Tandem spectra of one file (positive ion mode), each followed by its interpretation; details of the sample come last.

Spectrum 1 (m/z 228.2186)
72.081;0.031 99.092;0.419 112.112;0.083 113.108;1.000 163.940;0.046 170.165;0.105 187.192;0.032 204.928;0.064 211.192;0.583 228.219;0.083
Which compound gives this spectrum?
Mass differences fit NH3 to 211.192. Ion C11H26N5+, likely [M+H]+ of C11H25N5; structure open. Confidence 0.76. Retention 2.7 min.

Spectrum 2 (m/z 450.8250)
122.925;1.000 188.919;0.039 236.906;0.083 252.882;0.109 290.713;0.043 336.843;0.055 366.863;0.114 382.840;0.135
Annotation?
Reads as inorganic or metal-containing ion. Confidence 0.80. Retention 2.8 min.

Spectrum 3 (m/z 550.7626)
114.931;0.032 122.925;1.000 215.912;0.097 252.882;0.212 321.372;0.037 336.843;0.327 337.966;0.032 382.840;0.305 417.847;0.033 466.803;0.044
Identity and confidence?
Reads as inorganic or metal-containing ion. Confidence 0.80. Retention 2.8 min.

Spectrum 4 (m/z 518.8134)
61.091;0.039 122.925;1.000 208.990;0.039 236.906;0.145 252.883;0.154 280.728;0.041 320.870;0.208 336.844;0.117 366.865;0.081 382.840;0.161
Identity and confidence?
Reads as inorganic or metal-containing ion. Confidence 0.65. Retention 2.8 min.

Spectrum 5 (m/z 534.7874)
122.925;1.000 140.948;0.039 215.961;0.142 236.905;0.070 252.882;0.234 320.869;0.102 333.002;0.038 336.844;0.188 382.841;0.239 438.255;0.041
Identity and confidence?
Reads as inorganic or metal-containing ion. Confidence 0.80. Retention 2.8 min.

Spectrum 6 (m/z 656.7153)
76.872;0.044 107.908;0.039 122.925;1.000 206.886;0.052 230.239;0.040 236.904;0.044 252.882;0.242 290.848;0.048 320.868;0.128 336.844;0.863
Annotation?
Reads as inorganic or metal-containing ion. Confidence 0.80. Retention 2.8 min.

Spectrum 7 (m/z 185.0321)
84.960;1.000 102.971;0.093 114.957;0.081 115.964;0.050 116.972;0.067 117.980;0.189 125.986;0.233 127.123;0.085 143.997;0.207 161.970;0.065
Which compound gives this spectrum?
The ion is C5H10KN2O3+. This ion alone may not settle the call. Some main peaks are unassigned, so the spectrum may be mixed. Retention 2.8 min.

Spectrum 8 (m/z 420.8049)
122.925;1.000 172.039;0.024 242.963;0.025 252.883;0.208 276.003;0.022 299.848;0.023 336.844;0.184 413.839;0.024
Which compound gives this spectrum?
Reads as inorganic or metal-containing ion. Confidence 0.80. Retention 2.9 min.

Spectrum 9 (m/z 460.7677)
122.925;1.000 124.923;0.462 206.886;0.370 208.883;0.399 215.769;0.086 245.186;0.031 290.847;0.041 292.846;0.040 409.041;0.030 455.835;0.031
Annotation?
Reads as inorganic or metal-containing ion. Confidence 0.80. Retention 2.9 min.

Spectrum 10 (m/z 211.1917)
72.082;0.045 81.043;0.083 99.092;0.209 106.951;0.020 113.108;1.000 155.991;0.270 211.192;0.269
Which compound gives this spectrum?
Ion formula probably C11H23N4+. Confidence 0.87. Retention 3.0 min.

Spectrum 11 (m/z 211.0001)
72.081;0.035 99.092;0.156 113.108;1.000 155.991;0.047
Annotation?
Unknown. Retention 3.0 min.

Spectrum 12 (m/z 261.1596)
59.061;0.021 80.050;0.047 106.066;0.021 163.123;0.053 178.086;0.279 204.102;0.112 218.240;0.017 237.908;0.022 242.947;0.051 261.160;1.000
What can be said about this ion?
Ion formula probably C15H21N2O2+. Confidence 0.72. Retention 3.1 min.

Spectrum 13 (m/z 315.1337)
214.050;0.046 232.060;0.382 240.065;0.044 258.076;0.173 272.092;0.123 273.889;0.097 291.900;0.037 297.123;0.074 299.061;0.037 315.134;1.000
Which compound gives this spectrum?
Ion formula probably C17H19N2O4+. Confidence 0.78. Retention 3.1 min.

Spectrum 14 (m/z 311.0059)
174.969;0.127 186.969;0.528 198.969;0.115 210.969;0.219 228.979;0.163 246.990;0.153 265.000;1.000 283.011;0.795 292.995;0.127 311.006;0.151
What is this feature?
Mass differences fit H2O to 292.995, CO to 283.011, CH2O2 to 265.000, CH2O2 + H2O to 246.990. Retention 3.2 min.

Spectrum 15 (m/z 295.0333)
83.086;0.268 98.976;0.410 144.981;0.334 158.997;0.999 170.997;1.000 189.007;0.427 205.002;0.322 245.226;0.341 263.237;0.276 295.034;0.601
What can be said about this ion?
Small ions: 83.086 C6H11+. Retention 3.2 min.

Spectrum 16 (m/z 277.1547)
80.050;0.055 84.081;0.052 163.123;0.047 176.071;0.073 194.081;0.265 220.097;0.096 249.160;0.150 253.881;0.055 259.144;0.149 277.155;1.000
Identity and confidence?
Mass differences fit H2O to 259.144, CO to 249.160. Ion formula probably C15H21N2O3+. Confidence 0.85. Retention 3.2 min.

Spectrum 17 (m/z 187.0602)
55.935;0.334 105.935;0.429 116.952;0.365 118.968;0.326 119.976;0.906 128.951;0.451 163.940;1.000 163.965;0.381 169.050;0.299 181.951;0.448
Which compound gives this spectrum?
Mass differences fit H2O to 169.050. Ion formula probably C8H11O5+. This ion alone may not settle the call. Some main peaks are unassigned, so the spectrum may be mixed. Retention 3.2 min.

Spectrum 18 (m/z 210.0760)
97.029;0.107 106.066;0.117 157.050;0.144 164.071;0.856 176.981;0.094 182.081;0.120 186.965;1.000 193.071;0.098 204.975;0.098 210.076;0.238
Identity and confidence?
Mass differences fit CO to 182.081, CH2O2 to 164.071. Ion C10H12NO4+, likely [M+H]+ of C10H11NO4; structure open. Confidence 0.84. Retention 3.3 min.
Possible structures for C10H11NO4 [M+H]+ (probability): 2-[N-(carboxymethyl)anilino]acetic acid, O=C(O)CN(CC(=O)O)c1ccccc1 0.14 | something else 0.86

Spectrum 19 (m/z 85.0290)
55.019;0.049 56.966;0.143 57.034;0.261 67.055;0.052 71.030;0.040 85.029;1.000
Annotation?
Mass differences fit CO to 57.034, CH2O to 55.019. Small ions: 57.034 C3H5O+, 55.019 C3H3O+. Retention 3.3 min.

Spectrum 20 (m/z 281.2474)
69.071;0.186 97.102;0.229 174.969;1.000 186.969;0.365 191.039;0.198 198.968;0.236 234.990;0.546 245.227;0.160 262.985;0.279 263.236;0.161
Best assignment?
Mass differences fit 2 H2O to 245.227. Ion formula probably C18H33O2+. Some main peaks are unassigned, so the spectrum may be mixed. Retention 3.3 min.

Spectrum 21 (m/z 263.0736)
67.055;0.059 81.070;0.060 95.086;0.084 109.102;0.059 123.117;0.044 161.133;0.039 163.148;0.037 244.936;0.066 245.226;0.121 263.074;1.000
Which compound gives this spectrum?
Small ions: 109.102 C8H13+, 95.086 C7H11+, 81.070 C6H9+, 67.055 C5H7+. Retention 3.3 min.

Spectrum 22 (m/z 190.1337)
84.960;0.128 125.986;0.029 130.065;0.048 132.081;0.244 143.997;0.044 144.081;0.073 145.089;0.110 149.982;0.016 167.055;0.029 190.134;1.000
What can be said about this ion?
Ion C11H16N3+, likely [M+H]+ of C11H15N3; structure open. Confidence 0.71. Retention 3.4 min.
Possible structures for C11H15N3 [M+H]+ (probability): N'-[2-(1H-indol-3-yl)ethyl]methanediamine, NCNCCc1c[nH]c2ccccc12 0.16 | something else 0.84

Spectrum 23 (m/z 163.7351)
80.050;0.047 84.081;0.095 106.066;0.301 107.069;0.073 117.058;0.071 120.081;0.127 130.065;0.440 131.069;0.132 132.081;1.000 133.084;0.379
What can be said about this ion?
Not annotated. Retention 3.4 min.

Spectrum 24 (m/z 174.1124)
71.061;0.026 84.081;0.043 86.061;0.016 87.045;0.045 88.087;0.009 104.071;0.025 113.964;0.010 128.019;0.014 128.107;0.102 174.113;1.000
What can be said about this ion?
Mass differences fit CH2O2 to 128.107. Ion C8H16NO3+, likely [M+H]+ of C8H15NO3; structure open. This scan alone may not settle the call. Confidence 0.82. Retention 3.4 min.

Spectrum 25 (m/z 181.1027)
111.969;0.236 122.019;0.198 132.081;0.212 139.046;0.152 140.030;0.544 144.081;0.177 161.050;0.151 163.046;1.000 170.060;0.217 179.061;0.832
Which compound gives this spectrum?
Not annotated. Retention 3.5 min.

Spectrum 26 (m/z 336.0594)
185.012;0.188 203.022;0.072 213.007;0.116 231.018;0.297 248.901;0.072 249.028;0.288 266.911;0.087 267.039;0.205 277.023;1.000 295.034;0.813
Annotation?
Reads as metal adduct ion. Confidence 0.54. Retention 3.6 min.

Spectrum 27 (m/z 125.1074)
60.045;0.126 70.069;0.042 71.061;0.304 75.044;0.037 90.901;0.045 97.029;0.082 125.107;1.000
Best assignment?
Ion formula probably C7H13N2+. Retention 3.6 min.

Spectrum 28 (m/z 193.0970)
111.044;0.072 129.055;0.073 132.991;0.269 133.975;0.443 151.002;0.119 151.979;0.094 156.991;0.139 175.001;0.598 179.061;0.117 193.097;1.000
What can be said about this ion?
Small ions: 111.044 C6H7O2+. Retention 3.6 min.

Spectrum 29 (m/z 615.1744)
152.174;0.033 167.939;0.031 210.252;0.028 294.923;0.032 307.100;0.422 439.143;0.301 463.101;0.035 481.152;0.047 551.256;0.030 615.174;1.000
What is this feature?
Mass differences fit C6H8O6 to 439.143. Ion C21H36NaO19+, likely [M+Na]+ of C21H36O19; structure open. Confidence 0.88. Retention 3.7 min.

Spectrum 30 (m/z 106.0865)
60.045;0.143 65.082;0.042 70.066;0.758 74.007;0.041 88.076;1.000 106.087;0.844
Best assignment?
Mass differences fit H2O to 88.076, 2 H2O to 70.066, C2H6O to 60.045. [M+H]+ of C4H11NO2; probably Diethanolamine, OCCNCCO or a near isomer. Class: Organonitrogen compounds. Confidence 0.87. Retention 3.8 min.
Possible structures for C4H11NO2 [M+H]+ (probability): Diethanolamine, OCCNCCO 0.41 | something else 0.59

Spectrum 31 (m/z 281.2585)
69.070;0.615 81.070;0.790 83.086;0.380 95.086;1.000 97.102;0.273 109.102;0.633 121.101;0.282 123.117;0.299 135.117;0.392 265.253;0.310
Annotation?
Small ions: 135.117 C10H15+, 109.102 C8H13+, 95.086 C7H11+, 81.070 C6H9+, 69.070 C5H9+. Ranked ion formulas (unconfirmed): C17H33N2O+ (score 0.46, explains 75%). Retention 3.8 min.

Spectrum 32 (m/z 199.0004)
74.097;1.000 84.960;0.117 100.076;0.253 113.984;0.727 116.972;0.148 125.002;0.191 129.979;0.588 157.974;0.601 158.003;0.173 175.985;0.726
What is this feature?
Reads as calcium adduct ion (CaC3H8N2O4Na+). Confidence 0.59. Retention 3.9 min.

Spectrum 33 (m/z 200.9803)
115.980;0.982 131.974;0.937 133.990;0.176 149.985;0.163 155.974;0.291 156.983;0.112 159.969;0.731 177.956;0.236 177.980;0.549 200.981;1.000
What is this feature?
Reads as inorganic or metal-containing ion. Confidence 0.65. Retention 4.1 min.

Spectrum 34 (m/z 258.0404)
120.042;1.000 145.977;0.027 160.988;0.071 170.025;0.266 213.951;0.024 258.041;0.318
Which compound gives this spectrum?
Ranked ion formulas (unconfirmed): C11H10ClN3NaO+ (score 0.10, explains 93%). Retention 4.1 min.

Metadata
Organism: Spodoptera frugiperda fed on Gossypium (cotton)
Mass spectrometer: Q Exactive
Preparation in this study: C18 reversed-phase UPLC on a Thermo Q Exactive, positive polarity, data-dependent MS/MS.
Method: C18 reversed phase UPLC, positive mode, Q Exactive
Material: larval faeces
Title: Massive Cotton pos gutcontent faeces
MassIVE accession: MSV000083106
